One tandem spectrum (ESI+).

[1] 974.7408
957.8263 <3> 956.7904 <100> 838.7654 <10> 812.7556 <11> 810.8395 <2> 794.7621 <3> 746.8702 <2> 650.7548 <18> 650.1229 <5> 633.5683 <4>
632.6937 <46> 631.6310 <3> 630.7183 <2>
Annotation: Best ion formula, uncertain: C54H104NO13+. A better scan would help confirm this. Much of the strong signal is not assigned to this ion. Eluted at 3403 s.

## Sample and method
Species: Homo sapiens
Instrument: LTQ Orbitrap Velos
Preparation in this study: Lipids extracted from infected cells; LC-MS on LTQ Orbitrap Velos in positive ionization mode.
Sample metadata: method: lipidomics, positive ionization, LTQ Orbitrap Velos; time: 72 h post-infection; material: cells; dose: MOI 5; strain: 2B4; treatment: icSARS-CoV delta ORF6 mutant infection
Study: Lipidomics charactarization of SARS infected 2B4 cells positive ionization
